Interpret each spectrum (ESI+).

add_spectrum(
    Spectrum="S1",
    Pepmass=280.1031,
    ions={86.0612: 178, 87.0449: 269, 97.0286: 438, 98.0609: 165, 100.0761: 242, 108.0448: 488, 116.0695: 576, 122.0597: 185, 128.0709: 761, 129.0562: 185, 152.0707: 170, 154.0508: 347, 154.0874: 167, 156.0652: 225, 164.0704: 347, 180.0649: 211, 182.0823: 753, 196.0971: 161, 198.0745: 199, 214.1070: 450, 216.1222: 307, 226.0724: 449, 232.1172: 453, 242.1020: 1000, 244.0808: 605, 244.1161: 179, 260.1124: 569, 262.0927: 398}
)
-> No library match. No confident formula. Precursor loses H2O to 262.0927, 2 H2O to 244.0808. By mass alone: 156.0652 C7H10NO3+, 128.0709 C6H10NO2+, 100.0761 C5H10NO+, 97.0286 C5H5O2+. Observed at 0.3 min.

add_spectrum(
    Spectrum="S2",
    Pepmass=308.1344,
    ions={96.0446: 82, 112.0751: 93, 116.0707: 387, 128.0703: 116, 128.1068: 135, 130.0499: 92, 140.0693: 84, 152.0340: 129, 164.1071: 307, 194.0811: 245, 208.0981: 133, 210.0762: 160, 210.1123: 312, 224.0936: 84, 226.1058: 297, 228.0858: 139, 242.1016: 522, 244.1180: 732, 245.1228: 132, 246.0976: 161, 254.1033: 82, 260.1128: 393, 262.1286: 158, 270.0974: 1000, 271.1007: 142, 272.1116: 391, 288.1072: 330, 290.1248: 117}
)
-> Best ion formula, uncertain: C12H22NO8+. Estimated probability 0.89. Observed at 0.3 min.
Peaks: 96.0446 = C5H6NO+; 112.0751 = C6H10NO+; 116.0707 = C5H10NO2+; 128.0703 = C6H10NO2+; 128.1068 = C7H14NO+; 130.0499 = C5H8NO3+; 152.0340 = C7H6NO3+; 164.1071 = C10H14NO+; 194.0811 = C10H12NO3+; 210.0762 = C10H12NO4+ loss of C2H10O4; 210.1123 = C11H16NO3+ loss of CH6O5; 228.0858 = C10H14NO5+ loss of C2H8O3; 242.1016 = C11H16NO5+ loss of CH6O3; 244.1180 = C11H18NO5+ loss of CH2O2 + H2O; 246.0976 = C10H16NO6+ loss of C2H6O2; 260.1128 = C11H18NO6+ loss of CH4O2; 262.1286 = C11H20NO6+ loss of CH2O2; 272.1116 = C12H18NO6+ loss of 2 H2O

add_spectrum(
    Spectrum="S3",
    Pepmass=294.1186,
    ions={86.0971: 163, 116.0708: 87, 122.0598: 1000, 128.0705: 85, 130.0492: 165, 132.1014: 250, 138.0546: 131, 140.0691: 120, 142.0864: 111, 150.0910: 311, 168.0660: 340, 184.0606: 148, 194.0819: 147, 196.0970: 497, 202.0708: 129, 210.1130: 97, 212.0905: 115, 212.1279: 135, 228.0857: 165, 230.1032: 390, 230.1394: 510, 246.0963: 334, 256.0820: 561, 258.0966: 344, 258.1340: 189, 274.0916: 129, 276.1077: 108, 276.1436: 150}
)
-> Best ion formula, uncertain: C11H20NO8+. Estimated probability 0.70. Observed at 0.4 min.
Peaks: 86.0971 = C5H12N+; 116.0708 = C5H10NO2+; 122.0598 = C7H8NO+; 128.0705 = C6H10NO2+; 130.0492 = C5H8NO3+; 132.1014 = C6H14NO2+; 138.0546 = C7H8NO2+; 142.0864 = C7H12NO2+; 150.0910 = C9H12NO+; 168.0660 = C8H10NO3+; 184.0606 = C8H10NO4+; 194.0819 = C10H12NO3+; 196.0970 = C10H14NO3+ loss of CH6O5; 202.0708 = C8H12NO5+ loss of C3H8O3; 228.0857 = C10H14NO5+ loss of CH6O3; 246.0963 = C10H16NO6+ loss of CH4O2; 258.0966 = C11H16NO6+ loss of 2 H2O; 276.1077 = C11H18NO7+ loss of H2O

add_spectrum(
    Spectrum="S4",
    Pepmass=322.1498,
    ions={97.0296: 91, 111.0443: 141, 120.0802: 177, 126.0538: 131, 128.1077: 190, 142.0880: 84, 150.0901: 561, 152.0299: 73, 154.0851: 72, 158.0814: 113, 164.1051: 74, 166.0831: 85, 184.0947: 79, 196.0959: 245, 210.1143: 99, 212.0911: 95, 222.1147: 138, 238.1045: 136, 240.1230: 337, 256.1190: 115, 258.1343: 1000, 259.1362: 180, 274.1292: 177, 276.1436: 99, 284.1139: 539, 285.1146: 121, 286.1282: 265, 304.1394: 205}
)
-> C13H24NO8+; most likely C13H23NO8 as [M+H]+. No structure assigned. This scan alone may not settle the call. Estimated probability 0.81. Observed at 0.6 min.
Peaks: 111.0443 = C6H7O2+; 120.0802 = C8H10N+; 126.0538 = C6H8NO2+; 128.1077 = C7H14NO+; 158.0814 = C7H12NO3+; 196.0959 = C10H14NO3+; 212.0911 = C10H14NO4+; 240.1230 = C12H18NO4+ loss of CH6O4; 258.1343 = C12H20NO5+ loss of CH2O2 + H2O; 274.1292 = C12H20NO6+ loss of CH4O2; 276.1436 = C12H22NO6+ loss of CH2O2; 286.1282 = C13H20NO6+ loss of 2 H2O; 304.1394 = C13H22NO7+ loss of H2O

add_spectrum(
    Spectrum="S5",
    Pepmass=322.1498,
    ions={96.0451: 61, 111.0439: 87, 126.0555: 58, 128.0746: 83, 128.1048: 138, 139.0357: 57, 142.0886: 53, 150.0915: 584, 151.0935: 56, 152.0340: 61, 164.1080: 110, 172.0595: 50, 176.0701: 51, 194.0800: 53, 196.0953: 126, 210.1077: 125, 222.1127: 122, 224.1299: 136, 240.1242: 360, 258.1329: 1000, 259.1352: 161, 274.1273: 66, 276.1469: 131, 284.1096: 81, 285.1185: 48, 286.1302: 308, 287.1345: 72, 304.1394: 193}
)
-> C13H24NO8+; most likely C13H23NO8 as [M+H]+. No structure assigned. This scan alone may not settle the call. Estimated probability 0.89. Observed at 0.6 min.
Peaks: 96.0451 = C5H6NO+; 111.0439 = C6H7O2+; 126.0555 = C6H8NO2+; 150.0915 = C9H12NO+; 152.0340 = C7H6NO3+; 172.0595 = C7H10NO4+; 176.0701 = C10H10NO2+; 194.0800 = C10H12NO3+; 222.1127 = C12H16NO3+; 258.1329 = C12H20NO5+ loss of CH2O2 + H2O; 274.1273 = C12H20NO6+ loss of CH4O2; 304.1394 = C13H22NO7+ loss of H2O

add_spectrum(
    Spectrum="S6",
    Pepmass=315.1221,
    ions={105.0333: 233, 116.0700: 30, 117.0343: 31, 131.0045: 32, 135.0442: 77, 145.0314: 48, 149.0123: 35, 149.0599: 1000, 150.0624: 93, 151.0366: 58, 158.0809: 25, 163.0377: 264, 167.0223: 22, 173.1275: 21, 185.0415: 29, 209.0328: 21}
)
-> Likely Diethylene glycol dibenzoate, O=C(OCCOCCOC(=O)c1ccccc1)c1ccccc1 (C18H18O5, [M+H]+). This scan alone may not settle the call. Estimated probability 0.77. Observed at 0.7 min.
Ranked candidates for C18H18O5 [M+H]+: Diethylene glycol dibenzoate, O=C(OCCOCCOC(=O)c1ccccc1)c1ccccc1 (0.77); not listed (0.23)
Peaks: 105.0333 = C7H5O+ benzoyl; 135.0442 = C8H7O2+; 149.0599 = C9H9O2+

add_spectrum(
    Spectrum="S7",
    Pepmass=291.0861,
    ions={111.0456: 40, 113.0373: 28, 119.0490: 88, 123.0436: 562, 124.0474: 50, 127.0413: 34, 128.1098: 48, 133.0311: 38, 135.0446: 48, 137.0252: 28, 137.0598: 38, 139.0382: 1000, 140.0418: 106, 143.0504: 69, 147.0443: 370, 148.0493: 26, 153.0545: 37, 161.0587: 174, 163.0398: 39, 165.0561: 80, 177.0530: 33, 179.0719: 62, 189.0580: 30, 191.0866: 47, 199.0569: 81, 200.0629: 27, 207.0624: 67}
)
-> Best ion formula, uncertain: C15H15O6+. The call may need more than this one scan. Estimated probability 0.66. Observed at 1.2 min.
Peaks: 119.0490 = C8H7O+; 123.0436 = C7H7O2+; 135.0446 = C8H7O2+; 139.0382 = C7H7O3+; 147.0443 = C9H7O2+; 161.0587 = C10H9O2+

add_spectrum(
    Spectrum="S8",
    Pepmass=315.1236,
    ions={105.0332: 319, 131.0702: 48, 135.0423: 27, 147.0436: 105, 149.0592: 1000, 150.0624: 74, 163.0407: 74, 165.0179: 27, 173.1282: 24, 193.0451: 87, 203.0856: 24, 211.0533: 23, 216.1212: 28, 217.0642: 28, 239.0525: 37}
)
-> [M+H]+ of C18H18O5; probably Diethylene glycol dibenzoate, O=C(OCCOCCOC(=O)c1ccccc1)c1ccccc1 or a near isomer. Estimated probability 0.86. Observed at 1.3 min.
Ranked candidates for C18H18O5 [M+H]+: Diethylene glycol dibenzoate, O=C(OCCOCCOC(=O)c1ccccc1)c1ccccc1 (0.41); not listed (0.59)
Peaks: 105.0332 = C7H5O+; 131.0702 = C6H11O3+; 147.0436 = C9H7O2+; 149.0592 = C9H9O2+

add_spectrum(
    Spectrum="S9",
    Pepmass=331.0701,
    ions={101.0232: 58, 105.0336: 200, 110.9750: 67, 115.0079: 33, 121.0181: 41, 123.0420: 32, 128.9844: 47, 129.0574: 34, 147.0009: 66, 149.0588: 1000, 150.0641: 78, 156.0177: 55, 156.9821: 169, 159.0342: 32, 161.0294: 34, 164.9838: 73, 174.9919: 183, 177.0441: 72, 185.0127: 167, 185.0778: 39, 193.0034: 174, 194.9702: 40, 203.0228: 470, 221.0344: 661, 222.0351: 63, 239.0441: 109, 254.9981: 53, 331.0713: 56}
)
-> Reads as calcium adduct ion (CaC12H19O8+). Estimated probability 0.59. Observed at 1.5 min.

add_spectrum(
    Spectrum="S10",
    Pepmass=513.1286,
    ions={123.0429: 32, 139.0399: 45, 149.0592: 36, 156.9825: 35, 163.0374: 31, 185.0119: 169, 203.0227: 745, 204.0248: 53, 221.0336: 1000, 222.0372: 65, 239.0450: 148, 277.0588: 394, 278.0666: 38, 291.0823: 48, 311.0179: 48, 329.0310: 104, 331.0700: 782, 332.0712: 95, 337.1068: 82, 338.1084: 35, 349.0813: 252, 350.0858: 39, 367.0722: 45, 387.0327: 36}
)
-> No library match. Tentative formulas, best first: C20H25N4O10S+ (95% of fragment height). Observed at 1.6 min.

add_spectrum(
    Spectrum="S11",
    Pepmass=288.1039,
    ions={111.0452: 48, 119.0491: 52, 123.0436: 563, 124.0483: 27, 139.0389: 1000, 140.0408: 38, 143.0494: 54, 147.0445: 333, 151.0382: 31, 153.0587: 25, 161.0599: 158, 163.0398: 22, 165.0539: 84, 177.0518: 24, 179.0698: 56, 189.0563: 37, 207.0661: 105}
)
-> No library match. No confident formula. By mass alone: 123.0436 C7H7O2+. Observed at 1.9 min.

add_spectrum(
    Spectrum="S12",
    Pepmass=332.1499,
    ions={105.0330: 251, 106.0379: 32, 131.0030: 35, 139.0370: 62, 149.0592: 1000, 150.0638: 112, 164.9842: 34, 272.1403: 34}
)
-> [M+NH4]+ of C18H18O5; probably Diethylene glycol dibenzoate, O=C(OCCOCCOC(=O)c1ccccc1)c1ccccc1 or a near isomer. Class: Benzene and substituted derivatives. Estimated probability 0.88. Observed at 2.3 min.
Ranked candidates for C18H18O5 [M+NH4]+: Diethylene glycol dibenzoate, O=C(OCCOCCOC(=O)c1ccccc1)c1ccccc1 (0.48); not listed (0.52)
Peaks: 105.0330 = C7H5O+; 149.0592 = C9H9O2+

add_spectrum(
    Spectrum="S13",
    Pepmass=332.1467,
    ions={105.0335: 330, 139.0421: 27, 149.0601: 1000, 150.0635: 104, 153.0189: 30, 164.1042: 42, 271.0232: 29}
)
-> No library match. Tentative formulas, best first: C16H23NNaO5+ (81% of fragment height). Observed at 2.3 min.

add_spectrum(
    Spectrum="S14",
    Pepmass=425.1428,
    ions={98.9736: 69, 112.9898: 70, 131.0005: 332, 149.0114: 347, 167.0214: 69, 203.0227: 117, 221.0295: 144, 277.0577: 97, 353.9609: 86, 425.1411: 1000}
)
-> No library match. Tentative formulas, best first: C14H26N4O9P+ (81% of fragment height). Observed at 2.4 min.

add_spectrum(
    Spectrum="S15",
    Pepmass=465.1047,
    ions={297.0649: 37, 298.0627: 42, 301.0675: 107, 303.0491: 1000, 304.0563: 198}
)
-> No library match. Tentative formulas, best first: C17H22N4NaO8S+ (100% of fragment height); C23H21N4O3S2+ (100% of fragment height). Observed at 2.8 min.

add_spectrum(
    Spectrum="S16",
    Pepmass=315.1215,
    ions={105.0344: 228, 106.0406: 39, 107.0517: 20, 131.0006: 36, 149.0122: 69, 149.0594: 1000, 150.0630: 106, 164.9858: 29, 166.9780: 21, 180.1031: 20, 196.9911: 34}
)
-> Likely Diethylene glycol dibenzoate, O=C(OCCOCCOC(=O)c1ccccc1)c1ccccc1 (C18H18O5, [M+H]+). This scan alone may not settle the call. Estimated probability 0.74. Observed at 2.9 min.
Ranked candidates for C18H18O5 [M+H]+: Diethylene glycol dibenzoate, O=C(OCCOCCOC(=O)c1ccccc1)c1ccccc1 (0.74); not listed (0.26)
Peaks: 149.0594 = C9H9O2+

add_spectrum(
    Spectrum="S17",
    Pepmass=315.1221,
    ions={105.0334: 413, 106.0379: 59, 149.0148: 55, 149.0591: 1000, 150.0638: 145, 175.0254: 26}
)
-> [M+H]+ of C18H18O5; probably Diethylene glycol dibenzoate, O=C(OCCOCCOC(=O)c1ccccc1)c1ccccc1 or a near isomer. Estimated probability 0.89. Observed at 3.0 min.
Ranked candidates for C18H18O5 [M+H]+: Diethylene glycol dibenzoate, O=C(OCCOCCOC(=O)c1ccccc1)c1ccccc1 (0.42); not listed (0.58)
Peaks: 105.0334 = C7H5O+; 149.0591 = C9H9O2+

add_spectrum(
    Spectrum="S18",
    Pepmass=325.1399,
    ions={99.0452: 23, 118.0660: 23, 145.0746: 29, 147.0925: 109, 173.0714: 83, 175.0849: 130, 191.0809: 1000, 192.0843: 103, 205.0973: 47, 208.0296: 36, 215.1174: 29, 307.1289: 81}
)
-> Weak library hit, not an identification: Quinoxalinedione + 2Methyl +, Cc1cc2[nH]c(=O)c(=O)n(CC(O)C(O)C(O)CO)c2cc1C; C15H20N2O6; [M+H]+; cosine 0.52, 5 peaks. Tentative formulas, best first: C15H21N2O6+ (42% of fragment height). Observed at 3.2 min.

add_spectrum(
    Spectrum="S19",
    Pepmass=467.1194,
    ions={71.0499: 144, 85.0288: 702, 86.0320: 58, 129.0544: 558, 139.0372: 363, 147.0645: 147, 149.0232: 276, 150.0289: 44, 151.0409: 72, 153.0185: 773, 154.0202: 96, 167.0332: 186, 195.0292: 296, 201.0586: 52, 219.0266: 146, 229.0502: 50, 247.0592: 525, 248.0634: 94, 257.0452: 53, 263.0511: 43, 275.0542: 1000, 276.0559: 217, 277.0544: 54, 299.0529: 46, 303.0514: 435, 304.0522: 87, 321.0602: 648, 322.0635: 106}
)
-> [M+H]+ of C21H22O12; a weak lead is CC1OC(OC2C(=O)c3c(O)cc(O)cc3OC2c2cc(O)c(O)c(O)c2)C(O)C(O)C1O or something close to it. Class: Flavonoids. Estimated probability 0.50. Observed at 3.5 min.
Ranked candidates for C21H22O12 [M+H]+: CC1OC(OC2C(=O)c3c(O)cc(O)cc3OC2c2cc(O)c(O)c(O)c2)C(O)C(O)C1O (0.31); not listed (0.69)
Peaks: 71.0499 = C4H7O+; 85.0288 = C4H5O2+; 129.0544 = C6H9O3+; 147.0645 = C6H11O4+; 149.0232 = C8H5O3+; 153.0185 = C7H5O4+; 167.0332 = C8H7O4+; 195.0292 = C9H7O5+; 229.0502 = C13H9O4+; 247.0592 = C13H11O5+; 275.0542 = C14H11O6+; 277.0544 = C10H13O9+; 321.0602 = C15H13O8+

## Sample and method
Source given for the study: food metagenome
Mass spectrometer: maXis
Study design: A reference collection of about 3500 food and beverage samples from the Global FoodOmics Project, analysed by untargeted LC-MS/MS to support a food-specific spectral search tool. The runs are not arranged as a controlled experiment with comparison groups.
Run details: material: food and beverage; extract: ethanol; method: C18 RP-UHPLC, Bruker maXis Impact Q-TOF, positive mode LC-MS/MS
Dataset: Global Foodomics dataset 3500
